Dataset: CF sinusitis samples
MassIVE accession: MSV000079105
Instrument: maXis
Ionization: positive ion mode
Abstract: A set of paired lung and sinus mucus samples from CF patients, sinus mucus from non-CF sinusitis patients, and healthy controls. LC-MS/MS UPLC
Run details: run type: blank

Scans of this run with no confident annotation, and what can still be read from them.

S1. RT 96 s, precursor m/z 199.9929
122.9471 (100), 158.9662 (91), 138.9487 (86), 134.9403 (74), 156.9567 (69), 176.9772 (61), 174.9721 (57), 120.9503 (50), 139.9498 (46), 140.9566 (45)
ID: Likely inorganic or metal-containing ion. Estimated probability 0.65.

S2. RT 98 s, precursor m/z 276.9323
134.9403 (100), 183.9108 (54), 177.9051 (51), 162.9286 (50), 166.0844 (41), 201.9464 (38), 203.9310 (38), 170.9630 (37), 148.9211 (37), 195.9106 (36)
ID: Likely inorganic or metal-containing ion. Estimated probability 0.65.

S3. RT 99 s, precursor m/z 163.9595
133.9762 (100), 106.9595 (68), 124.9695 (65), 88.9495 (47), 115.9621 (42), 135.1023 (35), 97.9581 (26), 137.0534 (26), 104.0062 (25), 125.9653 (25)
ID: Likely inorganic or metal-containing ion. Estimated probability 0.65.

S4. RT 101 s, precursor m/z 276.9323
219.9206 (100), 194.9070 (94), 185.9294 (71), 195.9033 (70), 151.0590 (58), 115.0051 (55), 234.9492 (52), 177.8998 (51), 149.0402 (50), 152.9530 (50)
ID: Likely inorganic or metal-containing ion. Estimated probability 0.65.

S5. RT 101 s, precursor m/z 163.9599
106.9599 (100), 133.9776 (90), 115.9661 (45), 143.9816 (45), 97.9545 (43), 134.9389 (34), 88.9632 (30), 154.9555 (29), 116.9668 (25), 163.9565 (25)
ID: Likely inorganic or metal-containing ion. Estimated probability 0.65.

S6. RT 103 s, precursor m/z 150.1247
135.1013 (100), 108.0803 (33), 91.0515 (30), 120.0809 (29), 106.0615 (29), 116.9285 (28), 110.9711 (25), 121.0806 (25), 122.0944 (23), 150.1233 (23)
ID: Mass differences fit C3H9N to 91.0515.

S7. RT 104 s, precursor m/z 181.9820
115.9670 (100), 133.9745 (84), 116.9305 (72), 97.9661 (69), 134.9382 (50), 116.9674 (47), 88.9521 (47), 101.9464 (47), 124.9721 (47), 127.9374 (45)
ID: Likely inorganic or metal-containing ion. Estimated probability 0.65.

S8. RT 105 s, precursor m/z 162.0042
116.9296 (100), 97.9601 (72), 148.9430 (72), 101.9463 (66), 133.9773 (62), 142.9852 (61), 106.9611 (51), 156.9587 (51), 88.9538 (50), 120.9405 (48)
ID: Likely inorganic or metal-containing ion. Estimated probability 0.65.

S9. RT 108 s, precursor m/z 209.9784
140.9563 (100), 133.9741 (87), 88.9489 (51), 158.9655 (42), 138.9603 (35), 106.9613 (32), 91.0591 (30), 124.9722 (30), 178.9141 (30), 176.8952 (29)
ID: Likely inorganic or metal-containing ion. Estimated probability 0.65.

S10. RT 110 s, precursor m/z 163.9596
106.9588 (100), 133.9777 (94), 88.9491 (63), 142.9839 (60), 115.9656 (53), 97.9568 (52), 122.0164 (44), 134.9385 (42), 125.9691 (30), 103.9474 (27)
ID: Likely inorganic or metal-containing ion. Estimated probability 0.65.

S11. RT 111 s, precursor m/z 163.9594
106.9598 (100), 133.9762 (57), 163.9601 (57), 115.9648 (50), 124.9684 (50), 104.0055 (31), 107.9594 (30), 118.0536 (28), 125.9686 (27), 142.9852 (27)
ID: Likely inorganic or metal-containing ion. Estimated probability 0.65.

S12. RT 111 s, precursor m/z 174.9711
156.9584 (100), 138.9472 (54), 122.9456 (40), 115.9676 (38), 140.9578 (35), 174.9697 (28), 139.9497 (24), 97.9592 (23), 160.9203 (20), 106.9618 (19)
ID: Likely inorganic or metal-containing ion. Estimated probability 0.65.

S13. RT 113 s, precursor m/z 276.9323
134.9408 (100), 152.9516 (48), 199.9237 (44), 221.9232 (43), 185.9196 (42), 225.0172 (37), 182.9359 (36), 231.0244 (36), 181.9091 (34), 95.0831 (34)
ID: Likely inorganic or metal-containing ion. Estimated probability 0.65.

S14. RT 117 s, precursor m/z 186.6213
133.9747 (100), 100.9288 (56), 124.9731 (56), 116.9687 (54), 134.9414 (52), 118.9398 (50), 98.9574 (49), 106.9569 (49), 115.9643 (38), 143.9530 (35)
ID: Likely inorganic or metal-containing ion. Estimated probability 0.65.

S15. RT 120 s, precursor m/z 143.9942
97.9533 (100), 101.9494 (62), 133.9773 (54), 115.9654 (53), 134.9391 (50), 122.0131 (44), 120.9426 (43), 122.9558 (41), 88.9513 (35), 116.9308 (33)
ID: Likely inorganic or metal-containing ion. Estimated probability 0.65.

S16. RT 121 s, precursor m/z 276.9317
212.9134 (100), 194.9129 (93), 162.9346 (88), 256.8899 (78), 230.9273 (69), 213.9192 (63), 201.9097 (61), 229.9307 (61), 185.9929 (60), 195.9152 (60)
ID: Likely inorganic or metal-containing ion. Estimated probability 0.65.

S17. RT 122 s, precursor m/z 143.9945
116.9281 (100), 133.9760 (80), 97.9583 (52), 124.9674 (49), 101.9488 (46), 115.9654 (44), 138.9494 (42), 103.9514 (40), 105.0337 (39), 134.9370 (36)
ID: Likely inorganic or metal-containing ion. Estimated probability 0.65.

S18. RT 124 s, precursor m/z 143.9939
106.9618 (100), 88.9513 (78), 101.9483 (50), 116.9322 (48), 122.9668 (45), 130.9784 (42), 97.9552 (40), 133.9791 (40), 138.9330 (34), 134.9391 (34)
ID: Likely inorganic or metal-containing ion. Estimated probability 0.65.

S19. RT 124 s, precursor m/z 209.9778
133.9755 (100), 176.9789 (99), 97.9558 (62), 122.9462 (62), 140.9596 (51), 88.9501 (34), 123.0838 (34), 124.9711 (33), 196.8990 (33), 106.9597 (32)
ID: Likely inorganic or metal-containing ion. Estimated probability 0.65.

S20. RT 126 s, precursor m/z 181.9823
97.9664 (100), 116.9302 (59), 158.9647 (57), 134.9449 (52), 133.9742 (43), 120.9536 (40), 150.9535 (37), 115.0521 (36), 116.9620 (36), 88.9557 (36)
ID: Likely inorganic or metal-containing ion. Estimated probability 0.65.

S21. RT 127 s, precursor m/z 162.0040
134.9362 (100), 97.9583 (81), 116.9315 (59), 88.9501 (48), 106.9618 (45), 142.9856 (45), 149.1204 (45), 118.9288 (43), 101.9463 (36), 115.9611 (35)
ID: Likely inorganic or metal-containing ion. Estimated probability 0.65.

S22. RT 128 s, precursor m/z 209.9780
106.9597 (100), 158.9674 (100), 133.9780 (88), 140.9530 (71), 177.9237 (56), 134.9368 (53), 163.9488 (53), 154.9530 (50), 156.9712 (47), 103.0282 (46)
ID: Likely inorganic or metal-containing ion. Estimated probability 0.65.

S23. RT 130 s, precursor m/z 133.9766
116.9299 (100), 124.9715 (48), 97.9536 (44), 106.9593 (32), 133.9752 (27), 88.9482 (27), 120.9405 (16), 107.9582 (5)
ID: Likely inorganic or metal-containing ion. Estimated probability 0.80.

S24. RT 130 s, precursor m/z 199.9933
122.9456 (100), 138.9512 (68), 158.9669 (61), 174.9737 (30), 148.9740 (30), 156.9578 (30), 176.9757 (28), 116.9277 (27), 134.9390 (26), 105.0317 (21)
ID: Likely inorganic or metal-containing ion. Estimated probability 0.65.

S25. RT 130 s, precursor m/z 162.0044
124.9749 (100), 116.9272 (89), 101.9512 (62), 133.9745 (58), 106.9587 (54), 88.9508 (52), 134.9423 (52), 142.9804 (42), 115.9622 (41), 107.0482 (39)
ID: Likely inorganic or metal-containing ion. Estimated probability 0.65.

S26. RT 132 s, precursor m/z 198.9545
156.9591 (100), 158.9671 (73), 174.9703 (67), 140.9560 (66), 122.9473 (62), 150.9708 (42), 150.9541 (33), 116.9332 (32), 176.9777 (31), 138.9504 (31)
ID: Likely inorganic or metal-containing ion. Estimated probability 0.65.

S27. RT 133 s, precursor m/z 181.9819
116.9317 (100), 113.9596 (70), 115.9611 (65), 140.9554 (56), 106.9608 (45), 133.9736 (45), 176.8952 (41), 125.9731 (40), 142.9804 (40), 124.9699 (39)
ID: Likely inorganic or metal-containing ion. Estimated probability 0.65.

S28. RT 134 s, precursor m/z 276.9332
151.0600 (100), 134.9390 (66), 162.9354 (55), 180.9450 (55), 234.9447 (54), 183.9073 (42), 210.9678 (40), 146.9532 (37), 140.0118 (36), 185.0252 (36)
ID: Ion formula probably C7H5Cl3N2NaO2+. Some main peaks are unassigned, so the spectrum may be mixed.

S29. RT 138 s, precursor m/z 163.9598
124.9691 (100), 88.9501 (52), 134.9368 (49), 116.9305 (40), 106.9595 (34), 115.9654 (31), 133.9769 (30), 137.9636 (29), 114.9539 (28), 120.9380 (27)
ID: Likely inorganic or metal-containing ion. Estimated probability 0.65.

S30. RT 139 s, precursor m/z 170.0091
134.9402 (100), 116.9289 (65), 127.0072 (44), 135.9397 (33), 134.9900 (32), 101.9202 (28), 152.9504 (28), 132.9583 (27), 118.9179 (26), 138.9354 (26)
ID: Likely inorganic or metal-containing ion. Estimated probability 0.65.

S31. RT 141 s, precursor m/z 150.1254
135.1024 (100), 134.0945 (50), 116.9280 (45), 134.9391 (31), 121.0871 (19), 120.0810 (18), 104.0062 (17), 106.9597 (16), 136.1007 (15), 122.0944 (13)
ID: Mass differences fit C2H4 to 122.0944.

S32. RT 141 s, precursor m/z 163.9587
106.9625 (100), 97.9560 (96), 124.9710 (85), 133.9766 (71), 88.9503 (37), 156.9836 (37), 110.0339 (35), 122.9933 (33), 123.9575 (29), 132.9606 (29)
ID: Likely inorganic or metal-containing ion. Estimated probability 0.65.

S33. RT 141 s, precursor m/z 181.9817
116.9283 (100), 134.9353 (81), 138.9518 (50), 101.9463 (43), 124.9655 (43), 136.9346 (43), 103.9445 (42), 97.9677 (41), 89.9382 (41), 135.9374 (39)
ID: Likely inorganic or metal-containing ion. Estimated probability 0.65.

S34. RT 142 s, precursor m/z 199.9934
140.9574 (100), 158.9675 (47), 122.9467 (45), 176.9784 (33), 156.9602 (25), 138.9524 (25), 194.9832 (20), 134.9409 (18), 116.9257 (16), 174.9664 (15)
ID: Likely inorganic or metal-containing ion. Estimated probability 0.65.
